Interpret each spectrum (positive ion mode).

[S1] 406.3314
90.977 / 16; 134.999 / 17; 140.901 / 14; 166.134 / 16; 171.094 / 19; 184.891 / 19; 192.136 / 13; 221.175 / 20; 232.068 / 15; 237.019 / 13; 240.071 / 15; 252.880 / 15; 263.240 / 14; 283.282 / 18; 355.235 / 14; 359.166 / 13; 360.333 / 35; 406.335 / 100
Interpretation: Tentative composition C25H44NO3+. This scan alone may not settle the call. Some main peaks are unassigned, so the spectrum may be mixed. Retention 9.1 min.

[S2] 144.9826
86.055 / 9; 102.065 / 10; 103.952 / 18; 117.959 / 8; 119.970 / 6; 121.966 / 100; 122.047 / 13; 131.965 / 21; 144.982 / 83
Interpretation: Reads as inorganic or metal-containing ion. Confidence 0.80. Retention 8.6 min.

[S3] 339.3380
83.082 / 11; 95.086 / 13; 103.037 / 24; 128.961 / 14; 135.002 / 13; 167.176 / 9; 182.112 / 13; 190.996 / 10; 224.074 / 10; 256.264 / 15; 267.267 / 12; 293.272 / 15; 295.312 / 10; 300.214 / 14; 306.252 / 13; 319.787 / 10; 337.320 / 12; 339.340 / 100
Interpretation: Unassigned. Retention 9.6 min.

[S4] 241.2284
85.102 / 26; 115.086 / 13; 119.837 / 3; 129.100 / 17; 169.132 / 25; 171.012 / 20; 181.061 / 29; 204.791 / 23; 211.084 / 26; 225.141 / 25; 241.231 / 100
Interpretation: Unknown. Retention 8.6 min.

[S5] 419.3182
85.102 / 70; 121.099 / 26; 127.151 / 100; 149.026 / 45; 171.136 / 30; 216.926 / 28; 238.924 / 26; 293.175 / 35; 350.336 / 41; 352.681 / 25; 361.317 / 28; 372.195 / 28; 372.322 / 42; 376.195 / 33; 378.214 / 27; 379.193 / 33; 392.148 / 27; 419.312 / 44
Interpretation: Tentative composition C26H43O4+. This scan alone may not settle the call. Some main peaks are unassigned, so the spectrum may be mixed. Retention 8.9 min.

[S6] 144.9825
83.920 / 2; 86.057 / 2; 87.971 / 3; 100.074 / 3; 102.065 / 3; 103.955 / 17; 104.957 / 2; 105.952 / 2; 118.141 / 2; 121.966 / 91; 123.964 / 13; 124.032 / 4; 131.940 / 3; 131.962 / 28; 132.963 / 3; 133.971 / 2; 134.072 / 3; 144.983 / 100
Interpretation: Reads as inorganic or metal-containing ion. This scan alone may not settle the call. Confidence 0.76. Retention 9.7 min.

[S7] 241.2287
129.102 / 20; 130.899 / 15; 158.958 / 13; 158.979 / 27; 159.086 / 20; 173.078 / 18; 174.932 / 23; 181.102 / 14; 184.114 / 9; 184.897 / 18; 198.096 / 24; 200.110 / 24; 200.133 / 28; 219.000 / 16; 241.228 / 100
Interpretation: Tentative composition C14H29N2O+. This scan alone may not settle the call. Some main peaks are unassigned, so the spectrum may be mixed. Retention 9.2 min.

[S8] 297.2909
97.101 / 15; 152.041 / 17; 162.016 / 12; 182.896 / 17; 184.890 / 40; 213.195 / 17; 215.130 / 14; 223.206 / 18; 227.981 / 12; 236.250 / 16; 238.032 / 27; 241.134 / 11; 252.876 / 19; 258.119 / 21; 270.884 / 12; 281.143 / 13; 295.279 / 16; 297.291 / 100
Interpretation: No confident match or formula. Retention 9.6 min.

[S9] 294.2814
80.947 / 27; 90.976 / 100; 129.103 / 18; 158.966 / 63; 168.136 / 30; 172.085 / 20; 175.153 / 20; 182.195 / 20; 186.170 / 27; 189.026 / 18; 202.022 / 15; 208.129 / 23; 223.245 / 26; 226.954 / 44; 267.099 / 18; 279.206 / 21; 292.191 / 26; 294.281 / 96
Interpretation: Unknown. Retention 9.4 min.

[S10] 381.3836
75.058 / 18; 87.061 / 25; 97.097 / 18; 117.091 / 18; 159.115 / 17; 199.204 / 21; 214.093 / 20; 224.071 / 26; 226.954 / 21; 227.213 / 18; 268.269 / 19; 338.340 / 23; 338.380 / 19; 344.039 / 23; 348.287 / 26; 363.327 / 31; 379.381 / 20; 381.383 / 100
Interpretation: Precursor loses HNCO to 338.380. Retention 9.9 min.

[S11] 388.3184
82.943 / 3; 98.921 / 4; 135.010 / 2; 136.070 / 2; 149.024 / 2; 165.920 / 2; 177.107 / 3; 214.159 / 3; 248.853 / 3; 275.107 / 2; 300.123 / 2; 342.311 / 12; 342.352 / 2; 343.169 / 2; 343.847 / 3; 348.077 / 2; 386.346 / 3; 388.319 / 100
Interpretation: Precursor loses CH2O2 to 342.311. Retention 8.7 min.

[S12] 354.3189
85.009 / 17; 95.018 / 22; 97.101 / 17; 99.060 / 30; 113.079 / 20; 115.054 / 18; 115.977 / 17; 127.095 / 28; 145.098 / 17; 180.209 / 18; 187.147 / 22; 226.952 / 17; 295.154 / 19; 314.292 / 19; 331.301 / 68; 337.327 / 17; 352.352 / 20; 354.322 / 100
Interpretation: Not annotated. Retention 8.3 min.

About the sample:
Instrument: maXis
Study design: Skin swabs from Hadza people and from chimpanzees, plus environmental items such as repellents, were profiled by untargeted LC-MS/MS. The design compares skin of different body sites and species against control blanks.
Run type: blank
Method: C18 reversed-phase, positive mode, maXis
Project: Skin of the Hadza - C18-LC-MS/MS Positive Polarity
Repository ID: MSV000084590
